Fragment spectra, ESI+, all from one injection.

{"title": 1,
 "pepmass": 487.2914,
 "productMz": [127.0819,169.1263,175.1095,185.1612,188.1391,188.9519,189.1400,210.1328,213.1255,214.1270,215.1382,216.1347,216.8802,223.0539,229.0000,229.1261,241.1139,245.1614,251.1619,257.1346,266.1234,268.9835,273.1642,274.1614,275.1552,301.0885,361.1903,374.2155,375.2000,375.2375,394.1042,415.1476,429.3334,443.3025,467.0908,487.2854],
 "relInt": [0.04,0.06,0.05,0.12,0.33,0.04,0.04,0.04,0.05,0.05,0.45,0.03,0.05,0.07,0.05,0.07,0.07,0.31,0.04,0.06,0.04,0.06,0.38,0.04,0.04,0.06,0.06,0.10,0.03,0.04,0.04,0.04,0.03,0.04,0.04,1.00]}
Tentative composition C26H39N4O5+. This scan alone may not settle the call. Retention time: 3.7 min.
Peak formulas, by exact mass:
m/z 188.1391 C8H18N3O2+
m/z 210.1328 C8H20NO5+
m/z 213.1255 C15H17O+
m/z 215.1382 C10H19N2O3+
m/z 216.1347 C9H18N3O3+
m/z 229.1261 C9H17N4O3+
m/z 257.1346 C13H21O5+
m/z 274.1614 C13H24NO5+
m/z 361.1903 C23H25N2O2+
m/z 375.2000 C19H27N4O4+
m/z 443.3025 C25H39N4O3+ (CO2 lost)
m/z 487.2854 C26H39N4O5+ precursor

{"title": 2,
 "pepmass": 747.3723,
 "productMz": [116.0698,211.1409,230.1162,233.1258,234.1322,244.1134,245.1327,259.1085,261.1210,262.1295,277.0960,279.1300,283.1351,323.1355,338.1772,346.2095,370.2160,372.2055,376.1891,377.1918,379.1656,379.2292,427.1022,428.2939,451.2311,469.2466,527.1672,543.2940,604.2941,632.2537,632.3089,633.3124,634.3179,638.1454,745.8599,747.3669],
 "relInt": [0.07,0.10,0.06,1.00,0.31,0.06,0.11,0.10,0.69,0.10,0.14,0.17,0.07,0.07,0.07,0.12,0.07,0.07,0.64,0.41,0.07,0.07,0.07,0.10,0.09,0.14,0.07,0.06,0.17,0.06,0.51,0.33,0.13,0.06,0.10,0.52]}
Ion C39H51N6O9+, likely [M+H]+ of C39H50N6O9; structure open. This scan alone may not settle the call. Retention time: 3.7 min.
Possible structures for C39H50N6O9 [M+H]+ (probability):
CC(C)CC(NC(=O)C(Cc1ccccc1)NC(=O)C1CCC(=O)N1)C(=O)N1CCCC1C(=O)NC(Cc1ccc(O)cc1)C(=O)N1CCCC1C(=O)O (in silico) (0.14)
something else (0.86)
Peak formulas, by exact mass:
m/z 116.0698 C5H10NO2+
m/z 230.1162 C14H16NO2+
m/z 527.1672 C31H27O8+
m/z 632.2537 C34H38N3O9+
m/z 632.3089 C34H42N5O7+
m/z 747.3669 C39H51N6O9+ precursor

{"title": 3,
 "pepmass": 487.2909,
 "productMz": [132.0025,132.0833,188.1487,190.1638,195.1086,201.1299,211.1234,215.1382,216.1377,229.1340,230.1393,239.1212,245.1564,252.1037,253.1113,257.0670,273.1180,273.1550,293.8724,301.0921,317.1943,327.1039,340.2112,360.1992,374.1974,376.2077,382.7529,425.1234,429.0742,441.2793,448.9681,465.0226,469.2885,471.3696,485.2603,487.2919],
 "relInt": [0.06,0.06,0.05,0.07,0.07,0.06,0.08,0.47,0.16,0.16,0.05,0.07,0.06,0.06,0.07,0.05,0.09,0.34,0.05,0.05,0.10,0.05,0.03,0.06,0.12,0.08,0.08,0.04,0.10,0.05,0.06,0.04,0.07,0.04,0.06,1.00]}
Tentative composition C26H39N4O5+. This scan alone may not settle the call. Retention time: 3.7 min.
Peak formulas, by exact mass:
m/z 195.1086 C5H15N4O4+
m/z 211.1234 C14H15N2+
m/z 215.1382 C10H19N2O3+
m/z 216.1377 C14H18NO+
m/z 229.1340 C14H17N2O+
m/z 252.1037 C16H14NO2+
m/z 273.1180 C10H17N4O5+
m/z 273.1550 C11H21N4O4+
m/z 301.0921 C14H13N4O4+
m/z 317.1943 C17H25N4O2+
m/z 340.2112 C18H30NO5+
m/z 376.2077 C21H30NO5+
m/z 441.2793 C25H37N4O3+ (CH2O2 lost)
m/z 487.2919 C26H39N4O5+ precursor

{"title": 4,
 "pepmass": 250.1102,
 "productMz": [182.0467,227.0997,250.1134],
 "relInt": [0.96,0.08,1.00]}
Ion formula C11H16N5S+; adduct and structure open. This scan alone may not settle the call. Retention time: 4.0 min.

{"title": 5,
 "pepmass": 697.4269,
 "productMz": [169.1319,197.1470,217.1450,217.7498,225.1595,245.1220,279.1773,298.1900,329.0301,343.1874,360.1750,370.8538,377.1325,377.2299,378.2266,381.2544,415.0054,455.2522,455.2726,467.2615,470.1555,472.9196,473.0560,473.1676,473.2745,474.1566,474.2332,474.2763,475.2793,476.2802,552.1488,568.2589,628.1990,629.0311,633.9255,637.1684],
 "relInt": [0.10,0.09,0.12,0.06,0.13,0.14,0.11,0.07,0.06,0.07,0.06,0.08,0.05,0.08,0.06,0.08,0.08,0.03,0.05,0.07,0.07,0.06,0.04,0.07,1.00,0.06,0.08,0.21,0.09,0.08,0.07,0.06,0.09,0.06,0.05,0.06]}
Ion C37H57N6O7+, likely [M+H]+ of C37H56N6O7; structure open. This scan alone may not settle the call. Retention time: 4.3 min.
Peak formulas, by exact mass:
m/z 169.1319 C9H17N2O+
m/z 225.1595 C12H21N2O2+
m/z 298.1900 C18H24N3O+
m/z 474.2332 C23H32N5O6+

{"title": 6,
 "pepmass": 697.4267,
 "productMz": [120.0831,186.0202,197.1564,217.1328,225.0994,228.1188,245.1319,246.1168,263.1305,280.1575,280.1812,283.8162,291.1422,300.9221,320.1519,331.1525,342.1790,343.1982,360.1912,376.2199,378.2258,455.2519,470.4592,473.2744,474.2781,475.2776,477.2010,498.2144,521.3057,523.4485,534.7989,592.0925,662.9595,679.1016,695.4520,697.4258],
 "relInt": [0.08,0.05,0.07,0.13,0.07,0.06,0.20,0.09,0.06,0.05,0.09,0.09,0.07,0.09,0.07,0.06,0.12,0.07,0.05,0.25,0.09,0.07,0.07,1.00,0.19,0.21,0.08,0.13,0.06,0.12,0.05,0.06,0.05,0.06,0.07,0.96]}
Ion C37H57N6O7+, likely [M+H]+ of C37H56N6O7; structure open. This scan alone may not settle the call. Retention time: 4.3 min.
Peak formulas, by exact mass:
m/z 217.1328 C13H17N2O+
m/z 228.1188 C6H18N3O6+
m/z 246.1168 C8H16N5O4+
m/z 263.1305 C16H15N4+
m/z 280.1812 C18H22N3+
m/z 697.4258 C37H57N6O7+ precursor

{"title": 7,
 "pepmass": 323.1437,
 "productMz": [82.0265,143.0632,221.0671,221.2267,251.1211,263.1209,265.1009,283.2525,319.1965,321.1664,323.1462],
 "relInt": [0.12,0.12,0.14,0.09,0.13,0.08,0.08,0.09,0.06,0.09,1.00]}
Tentative composition C15H24NaO6+. This scan alone may not settle the call. Retention time: 5.0 min.

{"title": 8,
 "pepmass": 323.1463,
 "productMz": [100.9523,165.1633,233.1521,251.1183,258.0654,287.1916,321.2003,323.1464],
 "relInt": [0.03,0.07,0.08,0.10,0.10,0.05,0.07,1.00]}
Tentative composition C15H24NaO6+. This scan alone may not settle the call. Retention time: 5.0 min.

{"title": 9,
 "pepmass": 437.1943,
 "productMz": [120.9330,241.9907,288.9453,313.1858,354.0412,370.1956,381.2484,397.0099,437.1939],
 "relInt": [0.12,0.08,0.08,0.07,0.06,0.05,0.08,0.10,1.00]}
Tentative composition C24H30NaO6+. This ion alone may not settle the call. Retention time: 5.3 min.

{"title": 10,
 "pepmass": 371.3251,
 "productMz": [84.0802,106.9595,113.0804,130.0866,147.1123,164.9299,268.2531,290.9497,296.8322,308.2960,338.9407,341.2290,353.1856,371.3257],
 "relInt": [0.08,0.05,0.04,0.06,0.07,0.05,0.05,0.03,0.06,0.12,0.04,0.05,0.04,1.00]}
Tentative composition C21H43N2O3+. Retention time: 5.4 min.

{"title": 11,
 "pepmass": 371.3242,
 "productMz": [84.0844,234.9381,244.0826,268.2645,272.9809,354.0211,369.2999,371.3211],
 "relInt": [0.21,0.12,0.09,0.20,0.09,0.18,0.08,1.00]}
Tentative composition C21H43N2O3+. This scan alone may not settle the call. Retention time: 5.4 min.

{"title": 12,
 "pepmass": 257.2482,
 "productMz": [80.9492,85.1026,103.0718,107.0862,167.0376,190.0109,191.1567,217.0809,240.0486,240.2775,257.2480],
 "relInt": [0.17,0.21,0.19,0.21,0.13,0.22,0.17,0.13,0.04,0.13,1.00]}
Tentative composition C16H33O2+. This scan alone may not settle the call. Retention time: 5.9 min.

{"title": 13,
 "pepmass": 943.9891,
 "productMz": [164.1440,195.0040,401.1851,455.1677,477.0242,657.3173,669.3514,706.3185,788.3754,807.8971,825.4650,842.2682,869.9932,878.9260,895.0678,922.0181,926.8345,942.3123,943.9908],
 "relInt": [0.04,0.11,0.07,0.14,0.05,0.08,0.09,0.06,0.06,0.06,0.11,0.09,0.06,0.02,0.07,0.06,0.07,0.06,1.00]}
Losses from the precursor: C2H2O3 to 869.9932. Small ions: 164.1440 C11H18N+. No confident formula. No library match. Retention time: 6.1 min.

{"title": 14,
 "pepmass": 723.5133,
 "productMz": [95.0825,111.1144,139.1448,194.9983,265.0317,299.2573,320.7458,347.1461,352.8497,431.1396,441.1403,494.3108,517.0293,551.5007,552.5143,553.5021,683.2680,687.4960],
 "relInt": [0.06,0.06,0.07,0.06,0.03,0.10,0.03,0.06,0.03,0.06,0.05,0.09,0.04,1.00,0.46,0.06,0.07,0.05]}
Tentative composition C38H76O10P+. Retention time: 6.1 min.
Peak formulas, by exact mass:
m/z 299.2573 C18H35O3+
m/z 551.5007 C35H67O4+
m/z 687.4960 C38H72O8P+ (2 H2O lost)

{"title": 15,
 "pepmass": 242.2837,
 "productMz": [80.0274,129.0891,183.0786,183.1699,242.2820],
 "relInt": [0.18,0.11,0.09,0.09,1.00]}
Tentative composition C16H36N+. Retention time: 6.2 min.

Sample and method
Species: Staphylococcus aureus
Acquired on: maXis
Extract: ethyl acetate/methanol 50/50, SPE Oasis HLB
Material: bacterial isolate extract
Clinical group: atopic dermatitis
Data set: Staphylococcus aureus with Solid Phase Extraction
Keywords: metabolomics, LC-MS
